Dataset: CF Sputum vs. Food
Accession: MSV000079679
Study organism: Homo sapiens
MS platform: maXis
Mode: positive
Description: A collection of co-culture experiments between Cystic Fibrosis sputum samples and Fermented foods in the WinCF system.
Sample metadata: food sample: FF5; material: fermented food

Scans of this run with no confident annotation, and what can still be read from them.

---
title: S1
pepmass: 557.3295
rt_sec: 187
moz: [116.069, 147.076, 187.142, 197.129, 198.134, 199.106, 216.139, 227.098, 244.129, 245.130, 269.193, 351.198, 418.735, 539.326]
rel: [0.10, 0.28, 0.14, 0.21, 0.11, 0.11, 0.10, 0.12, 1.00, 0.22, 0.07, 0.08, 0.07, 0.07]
assignment: [null, null, null, "C10H17N2O2+", null, "C7H13N5O2+•", "C14H18NO+", null, "C10H18N3O4+", null, "C8H25N6O4+", "C12H27N6O6+", null, null]
Result: Ion formula probably C25H45N6O8+.

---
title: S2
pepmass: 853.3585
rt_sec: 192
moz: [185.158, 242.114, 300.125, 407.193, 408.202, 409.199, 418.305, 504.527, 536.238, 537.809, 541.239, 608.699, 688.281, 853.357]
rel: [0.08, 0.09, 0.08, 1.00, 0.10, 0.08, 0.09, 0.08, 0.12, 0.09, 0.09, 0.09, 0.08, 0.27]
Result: No formula scored well. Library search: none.

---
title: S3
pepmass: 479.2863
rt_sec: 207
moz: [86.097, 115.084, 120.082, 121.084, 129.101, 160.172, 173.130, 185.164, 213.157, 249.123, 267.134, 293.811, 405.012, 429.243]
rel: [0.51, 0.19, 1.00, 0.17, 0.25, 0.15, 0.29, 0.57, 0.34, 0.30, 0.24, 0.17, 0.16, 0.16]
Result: Ion formula probably C24H39N4O6+.

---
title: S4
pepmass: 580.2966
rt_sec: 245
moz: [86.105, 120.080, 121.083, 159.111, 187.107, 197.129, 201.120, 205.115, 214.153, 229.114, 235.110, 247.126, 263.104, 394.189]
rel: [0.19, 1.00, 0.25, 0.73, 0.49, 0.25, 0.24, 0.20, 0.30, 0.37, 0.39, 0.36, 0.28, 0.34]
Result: No formula scored well. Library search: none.

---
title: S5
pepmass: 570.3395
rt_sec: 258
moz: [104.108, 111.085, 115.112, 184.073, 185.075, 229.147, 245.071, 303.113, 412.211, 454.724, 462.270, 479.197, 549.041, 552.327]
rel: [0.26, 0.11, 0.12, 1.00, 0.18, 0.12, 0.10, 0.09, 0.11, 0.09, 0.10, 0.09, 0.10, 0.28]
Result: No formula scored well. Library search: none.

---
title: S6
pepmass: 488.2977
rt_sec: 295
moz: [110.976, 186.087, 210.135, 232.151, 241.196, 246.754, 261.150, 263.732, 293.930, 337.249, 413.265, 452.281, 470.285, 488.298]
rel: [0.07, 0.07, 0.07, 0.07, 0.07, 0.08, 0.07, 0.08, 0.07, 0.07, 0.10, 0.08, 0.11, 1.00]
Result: Ion formula probably C26H43NNaO6+.

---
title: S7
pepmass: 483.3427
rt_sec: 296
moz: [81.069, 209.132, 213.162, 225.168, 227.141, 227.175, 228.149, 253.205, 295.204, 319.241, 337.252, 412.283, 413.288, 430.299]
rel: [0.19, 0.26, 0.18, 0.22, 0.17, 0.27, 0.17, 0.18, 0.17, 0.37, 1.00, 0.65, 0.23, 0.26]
assignment: [null, "C16H17+", null, null, null, "C12H23N2O2+", null, null, null, "C24H31+", "C24H33O+", "C23H40O6+•", null, null]
Result: Likely glycocholic acid, CC(CCC(=O)NCC(=O)O)C1CCC2C3C(O)CC4CC(O)CCC4(C)C3CC(O)C12C or a close isomer (C26H43NO6, [M+NH4]+).
Ranked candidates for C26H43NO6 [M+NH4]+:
- glycocholic acid, CC(CCC(=O)NCC(=O)O)C1CCC2C3C(O)CC4CC(O)CCC4(C)C3CC(O)C12C (22%)
- CC(CCC(=O)NCC(=O)O)C1CCC2C3CC(O)C4C(O)CCCC4(C)C3CC(O)C12C (11%)
- CC(CCC(=O)NCC(=O)O)C1CCC2C3CC(O)C4CC(O)CCC4(C)C3CC(O)C12C (9%)
- CC(CCC(=O)NCOC=O)C1CCC2C3C(O)CC4CC(O)CCC4(C)C3CC(O)C12C (5%)
- glycohyocholic acid, CC(CCC(=O)NCC(=O)O)C1CCC2C3C(O)C(O)C4CC(O)CCC4(C)C3CCC12C (5%)
- not listed (48%)

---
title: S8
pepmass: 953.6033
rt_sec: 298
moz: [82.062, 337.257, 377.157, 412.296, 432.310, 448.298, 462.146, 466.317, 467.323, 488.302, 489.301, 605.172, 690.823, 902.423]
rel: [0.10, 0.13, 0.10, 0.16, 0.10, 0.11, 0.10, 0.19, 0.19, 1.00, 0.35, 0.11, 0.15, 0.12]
assignment: ["C3H9NNa+", null, null, null, null, null, null, null, null, null, null, null, null, null]
Result: Composition C52H86N2NaO12+; not identified further. This scan alone may not settle the call.
Ranked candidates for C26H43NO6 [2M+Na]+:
- glycocholic acid, CC(CCC(=O)NCC(=O)O)C1CCC2C3C(O)CC4CC(O)CCC4(C)C3CC(O)C12C (30%)
- glycohyocholic acid, CC(CCC(=O)NCC(=O)O)C1CCC2C3C(O)C(O)C4CC(O)CCC4(C)C3CCC12C (11%)
- not listed (59%)

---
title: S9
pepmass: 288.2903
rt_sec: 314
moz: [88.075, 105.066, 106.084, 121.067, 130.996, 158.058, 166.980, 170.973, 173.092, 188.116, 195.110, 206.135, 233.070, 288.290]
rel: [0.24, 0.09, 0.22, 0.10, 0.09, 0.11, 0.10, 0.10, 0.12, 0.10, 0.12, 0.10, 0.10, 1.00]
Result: Ion formula probably C17H38NO2+.

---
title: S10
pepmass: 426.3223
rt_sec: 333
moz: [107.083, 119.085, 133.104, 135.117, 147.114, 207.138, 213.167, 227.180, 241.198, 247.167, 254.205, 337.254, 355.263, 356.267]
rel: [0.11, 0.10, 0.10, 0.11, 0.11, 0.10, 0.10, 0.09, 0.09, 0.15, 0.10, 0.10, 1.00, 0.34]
assignment: [null, "C9H11+", null, "C10H15+", null, "C13H19O2+", null, "C17H23+", null, null, null, "C24H33O+ (H11NO4 lost)", "C24H35O2+ (H9NO3 lost)", null]
Result: Likely cholic acid, CC(CCC(=O)O)C1CCC2C3C(O)CC4CC(O)CCC4(C)C3CC(O)C12C or a close isomer (C24H40O5, [M+NH4]+). Likely class: Steroids and steroid derivatives.
Ranked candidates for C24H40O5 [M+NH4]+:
- Muricholic acid, CC(CCC(=O)O)C1CCC2C3C(O)C(O)C4CC(O)CCC4(C)C3CCC12C (24%)
- cholic acid, CC(CCC(=O)O)C1CCC2C3C(O)CC4CC(O)CCC4(C)C3CC(O)C12C (11%)
- 1,3,12-Trihydroxycholan-24-oic acid, CC(CCC(=O)O)C1CCC2C3CCC4CC(O)CC(O)C4(C)C3CC(O)C12C (5%)
- CC(CCC(=O)O)C1CCC2C3C(O)CC4CCC(O)CC4(C)C3CC(O)C12C (3%)
- 1beta,3alpha,7alpha-Trihydroxy-5beta-cholan-24-oic Acid, CC(CCC(=O)O)C1CCC2C3C(O)CC4CC(O)CC(O)C4(C)C3CCC12C (3%)
- not listed (54%)

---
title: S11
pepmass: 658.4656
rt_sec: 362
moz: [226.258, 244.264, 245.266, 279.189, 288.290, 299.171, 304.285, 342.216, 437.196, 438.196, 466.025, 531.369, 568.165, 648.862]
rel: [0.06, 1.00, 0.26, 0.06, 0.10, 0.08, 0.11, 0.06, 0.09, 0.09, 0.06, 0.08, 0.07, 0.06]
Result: Formula candidates: C32H69NO10P+ (score 0.12, explains 55%). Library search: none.

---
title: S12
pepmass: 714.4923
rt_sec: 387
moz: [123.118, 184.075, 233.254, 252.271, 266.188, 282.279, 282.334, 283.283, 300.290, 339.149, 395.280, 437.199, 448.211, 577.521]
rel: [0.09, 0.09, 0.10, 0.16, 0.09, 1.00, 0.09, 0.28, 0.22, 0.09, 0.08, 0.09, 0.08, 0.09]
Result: Formula candidates: C42H68NO8+ (score 0.14, explains 54%). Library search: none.

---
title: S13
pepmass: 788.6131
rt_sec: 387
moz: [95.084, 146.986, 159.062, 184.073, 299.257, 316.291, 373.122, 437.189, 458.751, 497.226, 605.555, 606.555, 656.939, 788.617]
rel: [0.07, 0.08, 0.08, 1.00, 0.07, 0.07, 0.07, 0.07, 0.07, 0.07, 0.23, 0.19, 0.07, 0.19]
assignment: [null, null, null, null, null, null, null, null, null, null, "C42H71NO+•", null, null, null]
Result: A weak lead: PC 36:1, C44H86NO8P, [M+H]+. This scan alone may not settle the call.

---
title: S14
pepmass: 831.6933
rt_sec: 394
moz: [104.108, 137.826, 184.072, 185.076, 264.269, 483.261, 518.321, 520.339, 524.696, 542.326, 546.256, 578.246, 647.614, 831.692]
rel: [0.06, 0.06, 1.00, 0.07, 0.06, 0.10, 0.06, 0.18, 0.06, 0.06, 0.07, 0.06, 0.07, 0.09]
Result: Ion formula probably C47H96N2O7P+.

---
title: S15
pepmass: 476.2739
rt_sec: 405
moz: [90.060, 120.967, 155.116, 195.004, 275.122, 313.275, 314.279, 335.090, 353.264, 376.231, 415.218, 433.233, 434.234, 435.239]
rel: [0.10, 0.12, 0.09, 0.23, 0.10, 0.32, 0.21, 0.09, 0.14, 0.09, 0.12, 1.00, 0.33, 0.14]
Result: Likely the lipid LPE 16:0 (C21H44NO7P, [M+Na]+).

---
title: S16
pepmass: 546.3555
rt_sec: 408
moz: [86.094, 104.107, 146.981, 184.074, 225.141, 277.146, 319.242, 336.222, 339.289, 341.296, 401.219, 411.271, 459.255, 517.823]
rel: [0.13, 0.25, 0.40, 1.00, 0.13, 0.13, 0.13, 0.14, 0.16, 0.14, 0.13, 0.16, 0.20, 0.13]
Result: Ion formula probably C28H53NO7P+.

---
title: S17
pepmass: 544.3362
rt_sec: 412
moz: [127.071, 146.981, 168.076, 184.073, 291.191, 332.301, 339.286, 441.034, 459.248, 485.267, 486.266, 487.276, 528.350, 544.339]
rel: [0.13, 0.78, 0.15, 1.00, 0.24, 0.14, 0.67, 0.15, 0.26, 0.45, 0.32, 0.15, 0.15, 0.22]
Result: Ion formula probably C26H52NNaO7P+.

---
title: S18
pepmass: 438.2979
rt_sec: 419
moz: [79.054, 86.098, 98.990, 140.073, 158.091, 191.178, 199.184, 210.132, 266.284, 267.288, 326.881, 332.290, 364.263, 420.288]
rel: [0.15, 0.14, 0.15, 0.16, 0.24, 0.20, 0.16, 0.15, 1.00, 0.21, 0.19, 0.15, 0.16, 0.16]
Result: Ion formula probably C21H45NO6P+.

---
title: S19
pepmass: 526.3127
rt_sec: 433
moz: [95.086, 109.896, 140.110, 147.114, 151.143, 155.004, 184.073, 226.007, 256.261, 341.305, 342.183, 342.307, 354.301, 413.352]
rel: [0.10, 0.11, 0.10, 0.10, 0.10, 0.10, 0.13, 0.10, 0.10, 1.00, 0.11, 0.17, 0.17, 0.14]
assignment: ["C7H11+", null, null, null, null, null, null, null, null, "C21H41O3+", null, null, "C21H40NO3+", null]
Result: A weak lead: LPS 18:0, C24H48NO9P, [M+H]+.

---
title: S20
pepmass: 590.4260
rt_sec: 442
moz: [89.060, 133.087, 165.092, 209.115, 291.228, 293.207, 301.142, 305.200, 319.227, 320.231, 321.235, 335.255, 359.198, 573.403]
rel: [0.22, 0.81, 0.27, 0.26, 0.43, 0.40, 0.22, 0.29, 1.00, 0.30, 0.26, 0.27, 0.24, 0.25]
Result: Composition C31H60NO9+; not identified further. This scan alone may not settle the call.

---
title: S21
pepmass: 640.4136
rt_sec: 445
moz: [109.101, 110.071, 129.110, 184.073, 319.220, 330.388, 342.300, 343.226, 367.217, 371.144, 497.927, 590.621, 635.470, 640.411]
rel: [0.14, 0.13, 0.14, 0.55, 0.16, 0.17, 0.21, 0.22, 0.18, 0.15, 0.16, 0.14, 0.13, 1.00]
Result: By mass alone: 110.071 C5H8N3+, 109.101 C8H13+. No formula scored well. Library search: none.

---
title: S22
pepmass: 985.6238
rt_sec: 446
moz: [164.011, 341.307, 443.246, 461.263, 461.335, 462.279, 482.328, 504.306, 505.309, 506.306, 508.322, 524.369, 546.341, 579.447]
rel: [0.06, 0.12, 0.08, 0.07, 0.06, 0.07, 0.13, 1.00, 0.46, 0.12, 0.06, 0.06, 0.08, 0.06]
assignment: [null, null, null, null, null, null, null, null, null, null, null, null, "C24H53NO10P+", null]
Result: A weak lead: LPE 18:0, C23H48NO7P, [2M+Na]+. Another ion of the same compound would help confirm this.

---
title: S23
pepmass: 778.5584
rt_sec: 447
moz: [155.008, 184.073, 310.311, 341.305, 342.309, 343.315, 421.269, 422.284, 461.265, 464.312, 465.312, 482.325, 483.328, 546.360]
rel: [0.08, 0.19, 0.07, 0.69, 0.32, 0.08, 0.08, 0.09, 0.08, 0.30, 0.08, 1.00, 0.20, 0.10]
assignment: [null, null, "C20H40NO+", "C21H41O3+", null, null, null, null, "C23H42O7P+", "C23H47NO6P+", null, "C23H49NO7P+", null, null]
Result: Ion formula probably C41H81NO10P+.

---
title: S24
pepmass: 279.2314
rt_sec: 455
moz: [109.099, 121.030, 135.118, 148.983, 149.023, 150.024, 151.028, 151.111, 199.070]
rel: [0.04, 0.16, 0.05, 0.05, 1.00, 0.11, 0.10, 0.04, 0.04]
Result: Ion formula probably C18H31O2+. Some main peaks are unassigned, so the spectrum may be mixed.

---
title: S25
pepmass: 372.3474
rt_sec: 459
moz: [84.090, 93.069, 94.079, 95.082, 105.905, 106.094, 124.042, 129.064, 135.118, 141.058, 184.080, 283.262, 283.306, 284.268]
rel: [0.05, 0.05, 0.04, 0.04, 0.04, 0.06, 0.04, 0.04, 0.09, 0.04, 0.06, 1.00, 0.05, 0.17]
assignment: [null, "C7H9+", null, null, null, null, null, null, null, null, null, "C18H35O2+ (C4H11NO lost)", null, null]
Result: Ion formula probably C22H46NO3+.

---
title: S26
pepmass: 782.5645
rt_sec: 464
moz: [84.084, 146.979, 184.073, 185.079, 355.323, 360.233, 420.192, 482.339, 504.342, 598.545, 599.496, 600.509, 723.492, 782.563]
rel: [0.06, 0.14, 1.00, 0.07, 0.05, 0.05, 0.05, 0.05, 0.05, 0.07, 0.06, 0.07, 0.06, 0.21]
assignment: [null, null, null, "C7H14NaO4+", "C22H43O3+", "C25H30NO+", null, null, "C24H52NNaO6P+", null, null, "C33H72NNaO4P+", "C39H73NaO8P+ (C3H9N lost)", "precursor"]
Result: Ion formula probably C42H82NNaO8P+.

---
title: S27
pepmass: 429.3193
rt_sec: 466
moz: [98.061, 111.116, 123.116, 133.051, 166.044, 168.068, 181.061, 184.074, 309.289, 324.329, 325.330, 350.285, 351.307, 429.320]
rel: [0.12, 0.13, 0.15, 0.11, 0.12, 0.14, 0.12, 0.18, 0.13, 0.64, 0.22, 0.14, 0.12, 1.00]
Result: By mass alone: 133.051 C6H5N4+, 98.061 C5H8NO+. No formula scored well. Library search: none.

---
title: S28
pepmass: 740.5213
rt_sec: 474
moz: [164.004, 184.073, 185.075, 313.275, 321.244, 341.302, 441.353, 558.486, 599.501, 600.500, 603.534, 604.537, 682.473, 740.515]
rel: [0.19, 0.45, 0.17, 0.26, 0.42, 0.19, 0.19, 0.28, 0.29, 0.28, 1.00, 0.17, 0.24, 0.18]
assignment: [null, null, null, "C19H37O3+", "C20H33O3+", null, null, null, "C39H67O4+", "C38H66NO4+", "C39H71O4+", null, null, null]
Result: Ion formula probably C41H75NO8P+. Likely class: Glycerophospholipids.

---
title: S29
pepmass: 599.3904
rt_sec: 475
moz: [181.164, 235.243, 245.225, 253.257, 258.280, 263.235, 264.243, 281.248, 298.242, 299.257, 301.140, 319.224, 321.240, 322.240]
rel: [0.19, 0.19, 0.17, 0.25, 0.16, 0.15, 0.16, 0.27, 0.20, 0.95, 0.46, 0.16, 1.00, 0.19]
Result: No formula scored well. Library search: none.
